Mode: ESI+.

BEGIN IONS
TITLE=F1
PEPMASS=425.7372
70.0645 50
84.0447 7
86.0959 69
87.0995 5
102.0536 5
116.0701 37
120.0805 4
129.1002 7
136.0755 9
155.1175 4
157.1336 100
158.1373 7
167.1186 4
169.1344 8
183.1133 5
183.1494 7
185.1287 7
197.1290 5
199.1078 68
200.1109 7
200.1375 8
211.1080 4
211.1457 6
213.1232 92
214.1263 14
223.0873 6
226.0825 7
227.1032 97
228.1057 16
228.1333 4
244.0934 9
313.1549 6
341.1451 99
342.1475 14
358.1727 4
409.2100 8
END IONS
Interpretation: Low-mass fragments fit 157.1336 C8H17N2O+, 116.0701 C5H10NO2+, 102.0536 C4H8NO2+, 86.0959 C5H12N+, 84.0447 C4H6NO+, 70.0645 C4H8N+. tR 168 s.

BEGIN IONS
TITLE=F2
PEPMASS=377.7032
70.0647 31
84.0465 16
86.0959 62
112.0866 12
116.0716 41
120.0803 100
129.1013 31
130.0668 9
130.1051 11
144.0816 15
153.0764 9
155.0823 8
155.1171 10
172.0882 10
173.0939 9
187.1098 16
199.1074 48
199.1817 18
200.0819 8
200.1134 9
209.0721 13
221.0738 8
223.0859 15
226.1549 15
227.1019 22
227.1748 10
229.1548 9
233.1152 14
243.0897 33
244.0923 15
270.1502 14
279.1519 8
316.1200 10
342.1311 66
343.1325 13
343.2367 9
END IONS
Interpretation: Low-mass fragments fit 120.0803 C8H10N+, 86.0959 C5H12N+, 70.0647 C4H8N+. tR 166 s.

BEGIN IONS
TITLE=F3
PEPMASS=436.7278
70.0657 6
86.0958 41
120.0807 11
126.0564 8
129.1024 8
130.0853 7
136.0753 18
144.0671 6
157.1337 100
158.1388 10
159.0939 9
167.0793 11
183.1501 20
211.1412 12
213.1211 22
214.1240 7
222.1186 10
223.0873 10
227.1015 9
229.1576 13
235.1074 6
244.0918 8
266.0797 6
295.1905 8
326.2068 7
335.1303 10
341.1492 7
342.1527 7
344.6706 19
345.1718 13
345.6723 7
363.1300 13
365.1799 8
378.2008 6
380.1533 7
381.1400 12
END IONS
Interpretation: Low-mass fragments fit 157.1337 C8H17N2O+, 129.1024 C6H13N2O+, 120.0807 C8H10N+, 86.0958 C5H12N+, 70.0657 C4H8N+. tR 170 s.

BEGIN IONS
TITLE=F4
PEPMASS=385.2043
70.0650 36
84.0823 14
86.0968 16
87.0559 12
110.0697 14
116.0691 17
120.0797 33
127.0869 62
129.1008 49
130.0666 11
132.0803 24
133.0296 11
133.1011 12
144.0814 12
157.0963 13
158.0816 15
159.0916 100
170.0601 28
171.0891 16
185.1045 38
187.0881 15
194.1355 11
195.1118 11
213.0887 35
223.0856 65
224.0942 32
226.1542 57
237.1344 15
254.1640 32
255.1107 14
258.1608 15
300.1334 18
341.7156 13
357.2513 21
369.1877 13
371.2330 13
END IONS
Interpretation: Low-mass fragments fit 133.1011 C10H13+, 132.0803 C9H10N+, 127.0869 C6H11N2O+, 116.0691 C5H10NO2+, 87.0559 C3H7N2O+, 86.0968 C5H12N+, 70.0650 C4H8N+. tR 176 s.

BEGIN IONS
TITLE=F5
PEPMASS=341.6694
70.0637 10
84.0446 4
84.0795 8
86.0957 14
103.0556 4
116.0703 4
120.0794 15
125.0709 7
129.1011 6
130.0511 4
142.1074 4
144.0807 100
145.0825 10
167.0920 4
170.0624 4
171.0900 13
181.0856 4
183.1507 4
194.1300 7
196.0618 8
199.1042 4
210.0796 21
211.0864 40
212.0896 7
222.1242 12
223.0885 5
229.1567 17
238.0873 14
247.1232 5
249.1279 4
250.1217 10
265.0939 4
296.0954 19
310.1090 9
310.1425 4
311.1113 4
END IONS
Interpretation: Low-mass fragments fit 86.0957 C5H12N+, 84.0795 C5H10N+, 70.0637 C4H8N+. tR 166 s.

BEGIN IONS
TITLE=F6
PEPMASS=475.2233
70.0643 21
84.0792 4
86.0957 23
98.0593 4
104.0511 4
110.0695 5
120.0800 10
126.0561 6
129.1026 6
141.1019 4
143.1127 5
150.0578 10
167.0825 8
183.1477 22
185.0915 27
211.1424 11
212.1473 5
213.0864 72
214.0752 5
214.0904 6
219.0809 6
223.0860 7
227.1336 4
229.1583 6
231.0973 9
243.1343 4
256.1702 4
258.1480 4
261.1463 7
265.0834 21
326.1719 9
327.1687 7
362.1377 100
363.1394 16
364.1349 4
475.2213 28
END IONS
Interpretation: Ion C20H35N4O7S+, likely [M+H]+ of C20H34N4O7S; structure open. Confidence 0.86. tR 163 s.
Structure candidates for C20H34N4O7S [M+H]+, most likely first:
- CCC(C)C(N)C(=O)N1CCCC1C(=O)NC(CC(=O)O)C(=O)NC(CCSC)C(=O)O (in silico): 8%
- CSCCC(NC(=O)C(CC(=O)O)NC(=O)C1CCCN1C(=O)C(N)CC(C)C)C(=O)O (in silico): 3%
- none of these: 89%
Peaks:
- 70.0643 C4H8N+
- 86.0957 C5H12N+
- 98.0593 C5H8NO+
- 120.0800 C8H10N+
- 129.1026 C6H13N2O+
- 141.1019 C7H13N2O+
- 150.0578 C5H12NO2S+
- 183.1477 C10H19N2O+
- 185.0915 C8H13N2O3+
- 211.1424 C11H19N2O2+
- 213.0864 C9H13N2O4+
- 219.0809 C16H11O+
- 229.1583 C16H21O+
- 231.0973 C9H15N2O5+
- 243.1343 C11H19N2O4+
- 258.1480 C16H20NO2+
- 261.1463 C16H21O3+
- 362.1377 C14H24N3O6S+
- 475.2213 C20H35N4O7S+ (precursor)

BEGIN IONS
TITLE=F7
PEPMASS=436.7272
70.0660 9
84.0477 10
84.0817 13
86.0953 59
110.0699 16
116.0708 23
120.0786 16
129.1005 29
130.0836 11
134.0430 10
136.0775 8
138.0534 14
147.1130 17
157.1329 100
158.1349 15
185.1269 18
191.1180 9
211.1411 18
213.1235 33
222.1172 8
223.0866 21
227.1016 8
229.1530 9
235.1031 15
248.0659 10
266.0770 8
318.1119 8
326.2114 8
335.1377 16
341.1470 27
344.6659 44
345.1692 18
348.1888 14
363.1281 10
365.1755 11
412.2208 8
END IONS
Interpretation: Low-mass fragments fit 116.0708 C5H10NO2+, 86.0953 C5H12N+, 70.0660 C4H8N+. tR 171 s.

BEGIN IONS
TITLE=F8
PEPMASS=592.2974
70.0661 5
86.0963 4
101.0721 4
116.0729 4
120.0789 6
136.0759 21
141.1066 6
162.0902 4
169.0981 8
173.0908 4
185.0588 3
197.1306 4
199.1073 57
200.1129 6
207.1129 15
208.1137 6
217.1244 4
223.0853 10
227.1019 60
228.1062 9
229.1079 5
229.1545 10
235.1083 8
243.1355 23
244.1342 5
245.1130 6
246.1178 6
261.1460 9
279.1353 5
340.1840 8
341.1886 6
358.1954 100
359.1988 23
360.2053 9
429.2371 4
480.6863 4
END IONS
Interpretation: Ion C28H42N5O9+, likely [M+H]+ of C28H41N5O9; structure open. Class: Polypeptides. Confidence 0.86. tR 174 s.
Structure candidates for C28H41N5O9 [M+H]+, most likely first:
- CCC(C)C(NC(=O)C(CCC(=O)O)NC(=O)C1CCCN1C(=O)C(C)NC(=O)C(N)Cc1ccc(O)cc1)C(=O)O: 17%
- CC(C)CC(NC(=O)C(CCC(=O)O)NC(=O)C1CCCN1C(=O)C(C)NC(=O)C(N)Cc1ccc(O)cc1)C(=O)O (in silico): 9%
- none of these: 74%
Peaks:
- 86.0963 C5H12N+
- 136.0759 C8H10NO+
- 173.0908 C7H13N2O3+
- 199.1073 C9H15N2O3+
- 207.1129 C11H15N2O2+
- 223.0853 C14H11N2O+
- 227.1019 C10H15N2O4+
- 229.1545 C11H21N2O3+
- 235.1083 C12H15N2O3+
- 245.1130 C10H17N2O5+
- 246.1178 C8H16N5O4+
- 340.1840 C16H26N3O5+
- 358.1954 C16H28N3O6+
- 360.2053 C11H30N5O8+
- 429.2371 C24H33N2O5+

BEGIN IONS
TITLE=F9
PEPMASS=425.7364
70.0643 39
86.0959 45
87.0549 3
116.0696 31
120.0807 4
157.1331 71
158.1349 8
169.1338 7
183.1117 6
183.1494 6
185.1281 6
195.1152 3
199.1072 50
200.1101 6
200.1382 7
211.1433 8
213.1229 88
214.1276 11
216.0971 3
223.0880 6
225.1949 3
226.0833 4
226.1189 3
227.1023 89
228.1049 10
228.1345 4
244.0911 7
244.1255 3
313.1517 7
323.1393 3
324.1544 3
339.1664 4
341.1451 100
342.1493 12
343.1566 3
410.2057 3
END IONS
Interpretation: Low-mass fragments fit 169.1338 C9H17N2O+, 116.0696 C5H10NO2+, 86.0959 C5H12N+, 70.0643 C4H8N+. tR 169 s.

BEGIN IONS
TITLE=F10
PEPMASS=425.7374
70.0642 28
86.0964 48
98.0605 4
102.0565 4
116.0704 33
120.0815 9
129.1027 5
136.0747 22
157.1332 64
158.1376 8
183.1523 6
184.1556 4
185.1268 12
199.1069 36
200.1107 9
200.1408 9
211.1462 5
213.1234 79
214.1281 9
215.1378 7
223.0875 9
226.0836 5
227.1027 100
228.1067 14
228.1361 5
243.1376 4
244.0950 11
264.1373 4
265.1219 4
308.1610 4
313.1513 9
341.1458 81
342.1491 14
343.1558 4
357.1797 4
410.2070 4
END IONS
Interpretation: Low-mass fragments fit 116.0704 C5H10NO2+, 86.0964 C5H12N+, 70.0642 C4H8N+. tR 166 s.

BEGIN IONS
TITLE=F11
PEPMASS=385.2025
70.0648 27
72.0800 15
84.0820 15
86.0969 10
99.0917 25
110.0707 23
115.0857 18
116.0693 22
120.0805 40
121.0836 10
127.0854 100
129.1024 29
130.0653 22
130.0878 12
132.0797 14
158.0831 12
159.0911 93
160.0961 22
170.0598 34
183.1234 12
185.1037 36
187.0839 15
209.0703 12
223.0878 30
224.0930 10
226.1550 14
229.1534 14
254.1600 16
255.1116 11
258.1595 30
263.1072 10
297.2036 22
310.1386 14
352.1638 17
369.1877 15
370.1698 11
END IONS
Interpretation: Low-mass fragments fit 132.0797 C9H10N+, 130.0653 C9H8N+, 129.1024 C6H13N2O+, 120.0805 C8H10N+, 116.0693 C5H10NO2+, 115.0857 C5H11N2O+, 99.0917 C5H11N2+, 86.0969 C5H12N+, 72.0800 C4H10N+, 70.0648 C4H8N+. tR 161 s.

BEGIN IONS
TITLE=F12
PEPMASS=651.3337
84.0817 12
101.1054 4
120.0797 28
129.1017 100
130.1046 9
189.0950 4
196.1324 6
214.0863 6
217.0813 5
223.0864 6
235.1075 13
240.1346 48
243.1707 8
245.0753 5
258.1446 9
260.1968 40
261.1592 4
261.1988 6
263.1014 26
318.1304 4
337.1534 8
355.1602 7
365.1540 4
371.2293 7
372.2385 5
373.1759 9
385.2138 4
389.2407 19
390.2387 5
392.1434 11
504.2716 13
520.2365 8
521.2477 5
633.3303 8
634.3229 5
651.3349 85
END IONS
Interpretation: Ion C30H47N6O10+, likely [M+H]+ of C30H46N6O10; structure open. Confidence 0.82. tR 163 s.
Peaks:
- 120.0797 C8H10N+
- 129.1017 C6H13N2O+
- 196.1324 C11H18NO2+
- 214.0863 C13H12NO2+
- 223.0864 C14H11N2O+
- 235.1075 C12H15N2O3+
- 243.1707 C12H23N2O3+
- 258.1446 C11H20N3O4+
- 260.1968 C12H26N3O3+
- 261.1592 C15H21N2O2+
- 337.1534 C20H21N2O3+
- 373.1759 C20H25N2O5+
- 392.1434 C18H22N3O7+
- 520.2365 C24H34N5O8+
- 651.3349 C30H47N6O10+ (precursor)

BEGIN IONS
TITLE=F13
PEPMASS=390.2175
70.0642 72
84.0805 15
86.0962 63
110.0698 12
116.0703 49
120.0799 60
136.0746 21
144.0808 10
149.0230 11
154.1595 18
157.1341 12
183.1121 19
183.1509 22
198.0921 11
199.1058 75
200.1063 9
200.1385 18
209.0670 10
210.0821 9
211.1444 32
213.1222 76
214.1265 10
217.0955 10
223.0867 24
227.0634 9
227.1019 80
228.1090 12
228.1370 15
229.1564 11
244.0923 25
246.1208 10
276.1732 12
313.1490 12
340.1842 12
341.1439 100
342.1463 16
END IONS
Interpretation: Low-mass fragments fit 154.1595 C10H20N+, 144.0808 C10H10N+, 120.0799 C8H10N+, 116.0703 C5H10NO2+, 86.0962 C5H12N+, 84.0805 C5H10N+, 70.0642 C4H8N+. tR 161 s.

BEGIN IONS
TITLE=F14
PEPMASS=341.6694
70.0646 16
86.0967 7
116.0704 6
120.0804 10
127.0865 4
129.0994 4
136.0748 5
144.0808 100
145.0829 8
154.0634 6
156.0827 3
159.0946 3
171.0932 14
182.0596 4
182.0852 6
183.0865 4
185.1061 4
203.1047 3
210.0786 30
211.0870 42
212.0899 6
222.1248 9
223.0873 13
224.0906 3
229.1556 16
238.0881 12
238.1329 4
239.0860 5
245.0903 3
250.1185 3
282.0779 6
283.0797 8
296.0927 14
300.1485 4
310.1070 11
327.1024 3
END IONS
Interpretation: Low-mass fragments fit 120.0804 C8H10N+, 116.0704 C5H10NO2+, 86.0967 C5H12N+, 70.0646 C4H8N+. tR 169 s.

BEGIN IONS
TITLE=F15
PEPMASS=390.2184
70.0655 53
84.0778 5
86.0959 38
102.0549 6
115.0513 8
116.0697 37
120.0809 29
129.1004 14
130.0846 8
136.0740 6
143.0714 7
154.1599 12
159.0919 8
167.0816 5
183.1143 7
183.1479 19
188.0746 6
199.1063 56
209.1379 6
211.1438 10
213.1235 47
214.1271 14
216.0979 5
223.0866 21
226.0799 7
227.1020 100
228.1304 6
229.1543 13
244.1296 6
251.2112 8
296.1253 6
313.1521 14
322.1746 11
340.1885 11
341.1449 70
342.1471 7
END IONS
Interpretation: Low-mass fragments fit 120.0809 C8H10N+, 116.0697 C5H10NO2+, 102.0549 C4H8NO2+, 86.0959 C5H12N+, 70.0655 C4H8N+. tR 163 s.

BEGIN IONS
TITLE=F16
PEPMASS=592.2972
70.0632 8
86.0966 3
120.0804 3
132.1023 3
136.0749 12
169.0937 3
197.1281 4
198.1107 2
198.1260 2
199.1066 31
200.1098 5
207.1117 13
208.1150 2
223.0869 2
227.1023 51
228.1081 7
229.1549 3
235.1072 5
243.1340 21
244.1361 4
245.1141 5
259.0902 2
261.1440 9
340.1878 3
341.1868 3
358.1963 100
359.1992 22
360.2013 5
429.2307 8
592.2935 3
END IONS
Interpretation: Ion C28H42N5O9+, likely [M+H]+ of C28H41N5O9; structure open. Class: Polypeptides. Confidence 0.88. tR 172 s.
Structure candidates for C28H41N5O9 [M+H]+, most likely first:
- CCC(C)C(NC(=O)C(CCC(=O)O)NC(=O)C1CCCN1C(=O)C(C)NC(=O)C(N)Cc1ccc(O)cc1)C(=O)O: 17%
- CC(C)CC(NC(=O)C(CCC(=O)O)NC(=O)C1CCCN1C(=O)C(C)NC(=O)C(N)Cc1ccc(O)cc1)C(=O)O (in silico): 9%
- none of these: 74%
Peaks:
- 136.0749 C8H10NO+
- 197.1281 C10H17N2O2+
- 199.1066 C9H15N2O3+
- 207.1117 C11H15N2O2+
- 227.1023 C10H15N2O4+
- 235.1072 C12H15N2O3+
- 243.1340 C11H19N2O4+
- 261.1440 C11H21N2O5+
- 358.1963 C16H28N3O6+
- 429.2307 C19H33N4O7+
- 592.2935 C28H42N5O9+ (precursor)

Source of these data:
Source: Pseudomonas aeruginosa
Mass spectrometer: impact
Medium: ASMDM artificial sputum medium
Setting: static 24-well plate, 37 C
Time: 72 h
Strain: PAO1
Porcine gastric mucin % w/v: 1
Study: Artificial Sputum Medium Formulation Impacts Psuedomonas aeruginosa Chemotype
